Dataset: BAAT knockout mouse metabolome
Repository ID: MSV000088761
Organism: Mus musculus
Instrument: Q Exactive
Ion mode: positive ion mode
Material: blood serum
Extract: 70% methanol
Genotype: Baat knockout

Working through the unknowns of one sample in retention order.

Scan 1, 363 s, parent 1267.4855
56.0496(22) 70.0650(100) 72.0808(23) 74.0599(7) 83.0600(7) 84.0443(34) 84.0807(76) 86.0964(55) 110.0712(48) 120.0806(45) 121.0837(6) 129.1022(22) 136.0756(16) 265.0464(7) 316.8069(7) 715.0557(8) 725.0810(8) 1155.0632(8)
Low-mass fragments fit 86.0964 C5H12N+, 84.0807 C5H10N+, 70.0650 C4H8N+. Commonly read as 86.0964 (leucine or isoleucine immonium), 84.0807 (lysine or pipecolate immonium), 70.0650 (proline immonium), though other structures fit.

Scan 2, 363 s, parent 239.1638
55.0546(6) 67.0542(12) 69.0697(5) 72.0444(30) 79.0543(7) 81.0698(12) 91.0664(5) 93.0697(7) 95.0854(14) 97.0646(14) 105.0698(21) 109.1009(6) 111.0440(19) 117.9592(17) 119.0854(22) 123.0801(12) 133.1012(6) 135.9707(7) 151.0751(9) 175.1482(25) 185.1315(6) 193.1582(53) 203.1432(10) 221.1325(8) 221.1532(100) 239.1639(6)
Precursor loses H2O to 221.1532, CH2O2 to 193.1582, CH2O2 + H2O to 175.1482. Tentatively 3,4-Dimethyl-5-pentyl-2-furanpropanoic acid, CCCCCc1oc(CCC(=O)O)c(C)c1C (C14H22O3, [M+H]+).
Possible structures for C14H22O3 [M+H]+ (probability): 0.56 3,4-Dimethyl-5-pentyl-2-furanpropanoic acid, CCCCCc1oc(CCC(=O)O)c(C)c1C; 0.44 other

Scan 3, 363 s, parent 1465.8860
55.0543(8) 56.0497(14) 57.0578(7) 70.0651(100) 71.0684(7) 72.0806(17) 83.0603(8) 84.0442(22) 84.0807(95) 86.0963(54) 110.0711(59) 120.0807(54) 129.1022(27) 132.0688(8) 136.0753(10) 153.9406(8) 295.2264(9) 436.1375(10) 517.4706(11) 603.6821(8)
Low-mass fragments fit 110.0711 C5H8N3+, 84.0807 C5H10N+, 70.0651 C4H8N+. Commonly read as 110.0711 (histidine immonium), 84.0807 (lysine or pipecolate immonium), 70.0651 (proline immonium), though other structures fit.

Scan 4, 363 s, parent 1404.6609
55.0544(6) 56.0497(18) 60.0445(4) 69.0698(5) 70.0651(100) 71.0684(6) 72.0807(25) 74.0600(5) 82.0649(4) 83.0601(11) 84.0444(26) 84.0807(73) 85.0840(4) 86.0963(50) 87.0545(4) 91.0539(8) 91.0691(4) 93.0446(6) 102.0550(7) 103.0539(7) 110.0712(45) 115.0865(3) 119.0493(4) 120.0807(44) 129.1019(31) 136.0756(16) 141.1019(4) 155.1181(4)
Low-mass fragments fit 86.0963 C5H12N+, 84.0807 C5H10N+, 70.0651 C4H8N+. Commonly read as 86.0963 (leucine or isoleucine immonium), 84.0807 (lysine or pipecolate immonium), 70.0651 (proline immonium), though other structures fit.

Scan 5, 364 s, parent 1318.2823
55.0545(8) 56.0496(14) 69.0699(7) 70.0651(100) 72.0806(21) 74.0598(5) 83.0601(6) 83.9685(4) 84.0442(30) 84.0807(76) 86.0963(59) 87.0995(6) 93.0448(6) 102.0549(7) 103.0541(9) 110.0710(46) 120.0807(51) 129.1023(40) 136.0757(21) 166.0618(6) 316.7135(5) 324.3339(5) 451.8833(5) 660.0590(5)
Low-mass fragments fit 86.0963 C5H12N+, 84.0807 C5H10N+, 70.0651 C4H8N+. Commonly read as 86.0963 (leucine or isoleucine immonium), 84.0807 (lysine or pipecolate immonium), 70.0651 (proline immonium), though other structures fit.

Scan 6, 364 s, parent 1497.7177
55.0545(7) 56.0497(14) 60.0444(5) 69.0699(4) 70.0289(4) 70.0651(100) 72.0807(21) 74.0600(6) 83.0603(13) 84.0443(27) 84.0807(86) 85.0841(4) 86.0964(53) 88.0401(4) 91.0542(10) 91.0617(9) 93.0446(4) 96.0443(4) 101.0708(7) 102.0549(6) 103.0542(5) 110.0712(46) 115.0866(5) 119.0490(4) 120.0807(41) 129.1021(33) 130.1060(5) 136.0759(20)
Low-mass fragments fit 86.0964 C5H12N+, 84.0807 C5H10N+, 70.0651 C4H8N+. Commonly read as 86.0964 (leucine or isoleucine immonium), 84.0807 (lysine or pipecolate immonium), 70.0651 (proline immonium), though other structures fit.

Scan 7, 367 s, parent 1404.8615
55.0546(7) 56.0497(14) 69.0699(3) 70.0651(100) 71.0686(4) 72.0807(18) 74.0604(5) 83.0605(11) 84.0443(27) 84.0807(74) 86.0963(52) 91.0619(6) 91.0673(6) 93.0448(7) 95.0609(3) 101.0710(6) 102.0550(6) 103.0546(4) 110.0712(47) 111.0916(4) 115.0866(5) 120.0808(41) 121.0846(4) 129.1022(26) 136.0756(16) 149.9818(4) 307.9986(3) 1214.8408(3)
Low-mass fragments fit 86.0963 C5H12N+, 84.0807 C5H10N+, 70.0651 C4H8N+. Commonly read as 86.0963 (leucine or isoleucine immonium), 84.0807 (lysine or pipecolate immonium), 70.0651 (proline immonium), though other structures fit.

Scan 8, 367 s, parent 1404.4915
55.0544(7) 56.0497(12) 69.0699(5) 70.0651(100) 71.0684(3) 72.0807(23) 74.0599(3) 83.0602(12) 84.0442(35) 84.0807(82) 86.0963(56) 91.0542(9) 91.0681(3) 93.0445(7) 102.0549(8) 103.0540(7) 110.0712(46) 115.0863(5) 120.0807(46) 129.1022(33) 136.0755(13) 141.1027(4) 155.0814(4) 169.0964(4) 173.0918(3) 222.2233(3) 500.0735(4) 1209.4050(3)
Low-mass fragments fit 86.0963 C5H12N+, 84.0807 C5H10N+, 70.0651 C4H8N+. Commonly read as 86.0963 (leucine or isoleucine immonium), 84.0807 (lysine or pipecolate immonium), 70.0651 (proline immonium), though other structures fit.

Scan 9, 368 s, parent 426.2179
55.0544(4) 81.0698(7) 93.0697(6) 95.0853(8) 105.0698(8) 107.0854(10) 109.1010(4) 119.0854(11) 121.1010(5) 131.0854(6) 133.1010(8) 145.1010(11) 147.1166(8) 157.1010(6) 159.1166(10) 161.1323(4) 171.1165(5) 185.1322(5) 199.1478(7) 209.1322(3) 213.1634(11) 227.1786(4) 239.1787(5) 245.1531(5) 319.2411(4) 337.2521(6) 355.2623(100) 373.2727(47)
Low-mass fragments fit 159.1166 C12H15+, 145.1010 C11H13+, 119.0854 C9H11+.

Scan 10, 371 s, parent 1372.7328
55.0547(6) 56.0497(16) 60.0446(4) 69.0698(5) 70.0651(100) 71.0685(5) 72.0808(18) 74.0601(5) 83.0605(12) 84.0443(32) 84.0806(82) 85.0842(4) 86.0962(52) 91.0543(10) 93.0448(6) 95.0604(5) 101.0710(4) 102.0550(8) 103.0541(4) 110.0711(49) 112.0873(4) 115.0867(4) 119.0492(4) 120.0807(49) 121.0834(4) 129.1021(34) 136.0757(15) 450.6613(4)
Low-mass fragments fit 86.0962 C5H12N+, 84.0806 C5H10N+, 70.0651 C4H8N+. Commonly read as 86.0962 (leucine or isoleucine immonium), 84.0806 (lysine or pipecolate immonium), 70.0651 (proline immonium), though other structures fit.

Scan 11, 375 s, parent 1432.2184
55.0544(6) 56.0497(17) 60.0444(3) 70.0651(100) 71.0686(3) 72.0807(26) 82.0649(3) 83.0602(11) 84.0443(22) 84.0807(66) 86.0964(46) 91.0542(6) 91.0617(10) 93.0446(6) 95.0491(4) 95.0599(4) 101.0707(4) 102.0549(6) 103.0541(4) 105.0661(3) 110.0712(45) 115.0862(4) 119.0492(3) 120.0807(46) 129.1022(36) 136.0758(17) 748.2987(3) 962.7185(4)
Low-mass fragments fit 86.0964 C5H12N+, 84.0807 C5H10N+, 70.0651 C4H8N+. Commonly read as 86.0964 (leucine or isoleucine immonium), 84.0807 (lysine or pipecolate immonium), 70.0651 (proline immonium), though other structures fit.

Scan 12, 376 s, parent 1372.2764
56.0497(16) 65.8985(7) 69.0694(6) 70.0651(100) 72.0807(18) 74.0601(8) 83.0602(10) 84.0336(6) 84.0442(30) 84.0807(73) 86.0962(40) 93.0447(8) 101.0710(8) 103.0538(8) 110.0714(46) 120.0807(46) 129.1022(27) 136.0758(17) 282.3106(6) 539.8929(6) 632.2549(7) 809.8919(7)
Low-mass fragments fit 120.0807 C8H10N+, 84.0807 C5H10N+, 70.0651 C4H8N+. Commonly read as 120.0807 (phenylalanine immonium), 84.0807 (lysine or pipecolate immonium), 70.0651 (proline immonium), though other structures fit.

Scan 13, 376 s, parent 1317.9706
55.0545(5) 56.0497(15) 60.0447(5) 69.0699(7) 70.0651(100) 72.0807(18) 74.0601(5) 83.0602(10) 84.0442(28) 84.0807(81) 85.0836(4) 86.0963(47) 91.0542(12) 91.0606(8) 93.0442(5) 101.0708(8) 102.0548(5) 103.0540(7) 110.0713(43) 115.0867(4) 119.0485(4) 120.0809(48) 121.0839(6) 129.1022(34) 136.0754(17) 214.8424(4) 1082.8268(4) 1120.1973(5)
Low-mass fragments fit 120.0809 C8H10N+, 84.0807 C5H10N+, 70.0651 C4H8N+. Commonly read as 120.0809 (phenylalanine immonium), 84.0807 (lysine or pipecolate immonium), 70.0651 (proline immonium), though other structures fit.

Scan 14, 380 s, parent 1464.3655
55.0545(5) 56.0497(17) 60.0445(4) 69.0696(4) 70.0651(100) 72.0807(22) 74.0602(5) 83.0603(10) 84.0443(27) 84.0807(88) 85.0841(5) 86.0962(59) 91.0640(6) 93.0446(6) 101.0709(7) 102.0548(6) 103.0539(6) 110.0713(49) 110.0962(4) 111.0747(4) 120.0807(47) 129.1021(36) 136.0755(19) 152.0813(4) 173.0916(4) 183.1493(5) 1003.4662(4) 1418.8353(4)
Low-mass fragments fit 86.0962 C5H12N+, 84.0807 C5H10N+, 70.0651 C4H8N+. Commonly read as 86.0962 (leucine or isoleucine immonium), 84.0807 (lysine or pipecolate immonium), 70.0651 (proline immonium), though other structures fit.

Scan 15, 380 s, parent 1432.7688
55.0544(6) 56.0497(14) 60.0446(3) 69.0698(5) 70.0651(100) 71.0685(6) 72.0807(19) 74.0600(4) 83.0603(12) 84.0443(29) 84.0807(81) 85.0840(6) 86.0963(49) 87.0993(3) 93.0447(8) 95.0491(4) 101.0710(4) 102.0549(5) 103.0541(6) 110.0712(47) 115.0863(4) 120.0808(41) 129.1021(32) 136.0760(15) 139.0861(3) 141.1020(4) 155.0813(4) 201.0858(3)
Low-mass fragments fit 86.0963 C5H12N+, 84.0807 C5H10N+, 70.0651 C4H8N+. Commonly read as 86.0963 (leucine or isoleucine immonium), 84.0807 (lysine or pipecolate immonium), 70.0651 (proline immonium), though other structures fit.
